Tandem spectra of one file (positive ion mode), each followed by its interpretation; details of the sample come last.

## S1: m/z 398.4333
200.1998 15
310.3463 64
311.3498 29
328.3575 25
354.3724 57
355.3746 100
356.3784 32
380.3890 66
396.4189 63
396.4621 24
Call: Ion formula probably C26H56NO+. A better scan would help confirm this. Retention 558 s.

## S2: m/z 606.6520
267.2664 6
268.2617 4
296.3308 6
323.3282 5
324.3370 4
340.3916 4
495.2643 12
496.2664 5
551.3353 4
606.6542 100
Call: Not annotated. Retention 567 s.

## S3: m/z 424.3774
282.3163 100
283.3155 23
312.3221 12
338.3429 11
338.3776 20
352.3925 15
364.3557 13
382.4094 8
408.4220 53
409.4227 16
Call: Ion formula probably C26H50NO3+. Retention 557 s.

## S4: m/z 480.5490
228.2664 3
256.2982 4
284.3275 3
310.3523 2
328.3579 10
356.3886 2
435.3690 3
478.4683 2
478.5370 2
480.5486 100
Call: Ion formula probably C33H70N+. Retention 556 s.

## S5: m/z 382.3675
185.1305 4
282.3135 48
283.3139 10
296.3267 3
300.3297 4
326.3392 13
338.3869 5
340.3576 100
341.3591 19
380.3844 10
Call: Ion formula C24H48NO2+; adduct and structure open. A better scan would help confirm this. Retention 560 s.

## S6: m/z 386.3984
282.3151 87 = C19H40N+
283.3191 18
284.3304 93 = C19H42N+
285.3336 19
300.3257 100 = C19H42NO+
301.3287 17
323.3286 3
338.3762 4
368.3869 16
369.3885 5
Call: Ion C24H52NO2+, likely [M+H]+ of C24H51NO2; structure open. (p = 0.72). Retention 561 s.

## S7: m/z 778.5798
219.1715 1 = C13H24NaO+
316.1282 1
348.2889 1
355.0742 1
359.0284 1
496.3231 1 = C25H47NNaO7+
598.5154 1 = C37H69NNaO3+
706.6406 1
707.6384 1
778.5818 100 = precursor
Call: Tentatively the lipid HexCer 37:2;O3 (C43H81NO9, [M+Na]+). A better scan would help confirm this. (p = 0.68). Retention 557 s.

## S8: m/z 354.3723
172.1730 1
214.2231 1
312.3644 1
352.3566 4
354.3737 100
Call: Ion C23H48NO+, likely [M+H]+ of C23H47NO; structure open. Retention 559 s.

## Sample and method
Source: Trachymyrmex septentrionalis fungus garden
MS platform: maXis
Study design: Fungus garden of the leafcutter-like ant Trachymyrmex septentrionalis was deconstructed into fungus garden samples, corn flour substrate, ant trash and ants. Extracts were profiled by LC-MS/MS to map the chemistry of each component.
This injection: method: C18 reversed phase, ESI positive, maXis Q-TOF; extract: dichloromethane:methanol 2:1; material: fungus garden
Study: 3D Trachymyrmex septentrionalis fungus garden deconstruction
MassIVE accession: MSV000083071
